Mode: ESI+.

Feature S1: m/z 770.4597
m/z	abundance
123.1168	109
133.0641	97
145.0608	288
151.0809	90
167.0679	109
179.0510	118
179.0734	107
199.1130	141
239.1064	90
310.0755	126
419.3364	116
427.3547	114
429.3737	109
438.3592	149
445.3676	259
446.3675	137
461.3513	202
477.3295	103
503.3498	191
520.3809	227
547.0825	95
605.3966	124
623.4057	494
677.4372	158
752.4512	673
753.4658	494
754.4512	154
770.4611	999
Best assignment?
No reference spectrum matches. No confident formula. By mass alone: 123.1168 C9H15+. Retention 8.2 min.

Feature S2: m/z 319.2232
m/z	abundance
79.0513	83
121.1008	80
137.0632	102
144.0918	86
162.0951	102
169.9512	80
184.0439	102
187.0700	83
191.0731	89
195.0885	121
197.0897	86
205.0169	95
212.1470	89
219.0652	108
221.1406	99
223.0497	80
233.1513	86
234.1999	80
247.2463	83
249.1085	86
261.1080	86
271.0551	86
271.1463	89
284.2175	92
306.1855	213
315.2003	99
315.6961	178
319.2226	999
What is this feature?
Composition C18H32NaO3+; not identified further. Another ion of the same compound would help confirm this. Retention 8.3 min.

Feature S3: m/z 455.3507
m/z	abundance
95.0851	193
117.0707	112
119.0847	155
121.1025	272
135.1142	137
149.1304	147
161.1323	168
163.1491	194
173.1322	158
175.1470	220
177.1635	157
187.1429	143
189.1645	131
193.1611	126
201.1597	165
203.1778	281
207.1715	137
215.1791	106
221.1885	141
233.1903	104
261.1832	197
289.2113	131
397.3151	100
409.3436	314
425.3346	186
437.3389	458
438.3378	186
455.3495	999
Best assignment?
Composition C30H47O3+; not identified further. Retention 8.3 min.

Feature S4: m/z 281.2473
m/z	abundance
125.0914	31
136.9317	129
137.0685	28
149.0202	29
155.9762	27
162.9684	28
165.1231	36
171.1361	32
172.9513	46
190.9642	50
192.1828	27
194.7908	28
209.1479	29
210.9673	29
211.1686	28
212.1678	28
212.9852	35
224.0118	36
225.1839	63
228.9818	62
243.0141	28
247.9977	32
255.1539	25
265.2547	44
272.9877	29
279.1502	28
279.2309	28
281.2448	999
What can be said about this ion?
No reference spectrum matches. No confident formula. Neutral losses: C4H8 to 225.1839. Retention 8.3 min.

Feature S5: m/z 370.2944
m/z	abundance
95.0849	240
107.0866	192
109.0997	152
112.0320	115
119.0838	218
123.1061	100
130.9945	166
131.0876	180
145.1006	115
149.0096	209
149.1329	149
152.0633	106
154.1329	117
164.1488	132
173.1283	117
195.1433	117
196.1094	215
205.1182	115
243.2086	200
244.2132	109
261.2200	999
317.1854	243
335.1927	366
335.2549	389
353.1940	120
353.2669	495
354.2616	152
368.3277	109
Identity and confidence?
Composition C21H40NO4+; not identified further. Retention 8.4 min.

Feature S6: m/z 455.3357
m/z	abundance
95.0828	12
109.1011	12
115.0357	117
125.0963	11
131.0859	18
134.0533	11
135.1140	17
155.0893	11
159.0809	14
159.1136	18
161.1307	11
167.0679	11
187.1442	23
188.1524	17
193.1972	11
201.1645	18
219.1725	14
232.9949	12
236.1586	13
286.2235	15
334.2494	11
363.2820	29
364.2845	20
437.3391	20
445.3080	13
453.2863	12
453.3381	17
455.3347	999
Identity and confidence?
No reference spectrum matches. No confident formula. By mass alone: 131.0859 C10H11+, 125.0963 C8H13O+, 109.1011 C8H13+. Retention 8.6 min.

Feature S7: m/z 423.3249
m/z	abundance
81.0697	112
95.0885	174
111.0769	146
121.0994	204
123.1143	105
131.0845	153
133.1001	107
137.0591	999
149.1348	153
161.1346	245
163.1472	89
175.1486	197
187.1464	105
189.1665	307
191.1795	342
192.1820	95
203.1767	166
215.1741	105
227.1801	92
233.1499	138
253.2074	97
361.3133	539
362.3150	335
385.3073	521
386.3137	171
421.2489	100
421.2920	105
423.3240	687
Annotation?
Composition C29H43O2+; not identified further. Retention 8.7 min.

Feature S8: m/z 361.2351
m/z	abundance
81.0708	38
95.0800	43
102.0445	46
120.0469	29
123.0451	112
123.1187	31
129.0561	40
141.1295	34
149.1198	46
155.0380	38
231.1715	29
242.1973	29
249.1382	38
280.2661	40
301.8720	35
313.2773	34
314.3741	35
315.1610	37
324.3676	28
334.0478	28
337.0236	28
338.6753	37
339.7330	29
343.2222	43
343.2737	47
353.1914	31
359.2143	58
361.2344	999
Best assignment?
Tentative composition C22H33O4+. This scan alone may not settle the call. Retention 8.7 min.

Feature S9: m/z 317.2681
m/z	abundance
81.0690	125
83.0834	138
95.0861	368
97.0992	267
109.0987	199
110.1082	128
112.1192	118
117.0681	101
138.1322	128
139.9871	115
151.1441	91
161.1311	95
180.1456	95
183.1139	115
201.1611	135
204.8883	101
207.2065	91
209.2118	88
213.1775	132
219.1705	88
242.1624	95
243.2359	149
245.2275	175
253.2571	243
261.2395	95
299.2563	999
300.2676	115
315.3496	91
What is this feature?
A weak lead: MG 15:0, C18H36O4, [M+H]+. Retention 8.8 min.

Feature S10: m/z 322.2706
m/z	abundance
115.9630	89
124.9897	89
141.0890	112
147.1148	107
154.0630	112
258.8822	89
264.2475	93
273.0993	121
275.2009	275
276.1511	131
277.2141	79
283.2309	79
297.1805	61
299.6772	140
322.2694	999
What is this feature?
Composition C18H37NNaO2+; not identified further. Another ion of the same compound would help confirm this. Retention 8.9 min.

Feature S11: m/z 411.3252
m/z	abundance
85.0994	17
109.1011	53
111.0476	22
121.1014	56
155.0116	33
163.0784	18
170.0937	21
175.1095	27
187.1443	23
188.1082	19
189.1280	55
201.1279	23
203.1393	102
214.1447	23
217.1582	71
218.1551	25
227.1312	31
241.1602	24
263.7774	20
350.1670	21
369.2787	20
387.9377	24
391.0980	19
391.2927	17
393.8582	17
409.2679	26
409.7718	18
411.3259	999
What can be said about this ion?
Tentative composition C28H43O2+. Retention 8.9 min.

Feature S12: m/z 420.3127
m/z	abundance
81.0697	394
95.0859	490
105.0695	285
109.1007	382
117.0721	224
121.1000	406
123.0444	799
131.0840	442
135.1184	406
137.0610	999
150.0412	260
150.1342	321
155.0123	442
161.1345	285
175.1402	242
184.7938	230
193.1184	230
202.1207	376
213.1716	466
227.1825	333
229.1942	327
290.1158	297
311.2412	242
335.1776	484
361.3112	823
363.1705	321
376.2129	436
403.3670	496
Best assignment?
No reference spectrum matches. No confident formula. By mass alone: 123.0444 C7H7O2+, 109.1007 C8H13+, 105.0695 C8H9+, 95.0859 C7H11+, 81.0697 C6H9+. Retention 9.0 min.

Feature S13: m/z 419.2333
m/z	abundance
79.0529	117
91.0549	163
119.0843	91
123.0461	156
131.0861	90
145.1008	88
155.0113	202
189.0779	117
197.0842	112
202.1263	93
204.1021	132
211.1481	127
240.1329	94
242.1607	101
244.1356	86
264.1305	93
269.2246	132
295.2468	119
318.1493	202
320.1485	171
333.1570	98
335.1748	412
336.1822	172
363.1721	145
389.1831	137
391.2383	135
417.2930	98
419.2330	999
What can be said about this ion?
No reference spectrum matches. No confident formula. Neutral losses: CO to 391.2383. By mass alone: 145.1008 C11H13+. Retention 9.0 min.

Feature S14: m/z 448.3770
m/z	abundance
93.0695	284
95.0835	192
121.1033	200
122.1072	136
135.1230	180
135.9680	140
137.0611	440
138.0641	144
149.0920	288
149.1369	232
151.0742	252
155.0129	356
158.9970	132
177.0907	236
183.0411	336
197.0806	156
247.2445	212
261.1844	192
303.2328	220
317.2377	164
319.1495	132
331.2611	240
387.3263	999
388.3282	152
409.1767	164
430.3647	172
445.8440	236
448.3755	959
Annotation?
Tentative composition C28H50NO3+. Retention 9.1 min.

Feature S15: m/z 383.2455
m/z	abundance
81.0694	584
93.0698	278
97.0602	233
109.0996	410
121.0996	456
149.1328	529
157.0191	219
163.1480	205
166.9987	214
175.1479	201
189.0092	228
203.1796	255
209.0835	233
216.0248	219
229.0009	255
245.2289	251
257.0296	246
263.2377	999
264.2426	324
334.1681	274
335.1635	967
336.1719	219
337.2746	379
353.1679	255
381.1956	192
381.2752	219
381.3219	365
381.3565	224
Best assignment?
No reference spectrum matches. No confident formula. By mass alone: 163.1480 C12H19+, 149.1328 C11H17+, 93.0698 C7H9+, 81.0694 C6H9+. Retention 9.1 min.

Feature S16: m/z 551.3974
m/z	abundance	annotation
131.0003	49
133.0991	54
175.1462	46
184.0721	49	C5H15NO4P+
197.1179	70
206.1214	56
243.1423	70
263.2412	55
295.3021	29
319.1947	98
320.1916	39
337.2032	307
338.2136	142
355.2144	60	C18H32N2O3P+
374.2034	35
374.2598	999
374.7593	628
375.2582	110
375.4265	31
375.7536	29
376.2515	43
393.2442	34
421.2050	41
441.3671	47
463.2068	29
481.2555	31
527.9917	29
551.3989	261	C31H56N2O4P+ (precursor)
Which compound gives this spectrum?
Tentative composition C31H56N2O4P+. Another ion of the same compound would help confirm this. Retention 9.2 min.

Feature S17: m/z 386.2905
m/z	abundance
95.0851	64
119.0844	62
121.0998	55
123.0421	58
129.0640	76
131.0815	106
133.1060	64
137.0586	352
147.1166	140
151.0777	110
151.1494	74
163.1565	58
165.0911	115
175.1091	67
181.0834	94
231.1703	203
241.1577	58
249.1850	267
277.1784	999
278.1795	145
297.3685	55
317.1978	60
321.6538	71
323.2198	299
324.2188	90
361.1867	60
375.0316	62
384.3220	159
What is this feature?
Tentative composition C21H40NO5+. The call may need more than this one scan. Some main peaks are unassigned, so the spectrum may be mixed. Retention 9.2 min.

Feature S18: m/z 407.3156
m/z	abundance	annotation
80.9462	59
85.0672	75
95.0847	73	C7H11+
96.0864	52
97.0990	68
99.1130	59
111.0432	132	C6H7O2+
123.0437	999	C7H7O2+
123.0777	62
124.0469	96
153.1255	66
155.0163	71
163.0665	91
187.1456	50
189.1577	64
213.1660	48
232.2088	52
264.0092	66
269.2238	66
289.2000	75
299.1847	50
388.2499	55
389.2369	68
389.3034	543	C25H41O3+
390.3016	157
391.2873	84
405.2498	66
407.3131	294	C25H43O4+ (precursor)
Best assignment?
Likely formula C25H42O4 ([M+H]+, ion C25H43O4+). Retention 9.3 min.

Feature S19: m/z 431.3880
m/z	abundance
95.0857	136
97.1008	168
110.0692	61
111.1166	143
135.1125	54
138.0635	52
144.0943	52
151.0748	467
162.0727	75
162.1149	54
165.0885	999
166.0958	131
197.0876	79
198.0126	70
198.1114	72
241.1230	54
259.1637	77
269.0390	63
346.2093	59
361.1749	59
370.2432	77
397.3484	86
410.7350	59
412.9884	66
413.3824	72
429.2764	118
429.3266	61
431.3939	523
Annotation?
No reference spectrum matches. No confident formula. By mass alone: 135.1125 C5H15N2O2+, 111.1166 C8H15+, 97.1008 C7H13+, 95.0857 C7H11+. Retention 9.4 min.

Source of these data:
Organism: Mus musculus
Instrument: maXis
Health: autism spectrum disorder model
Project: CalTech murine model autism study 1st set
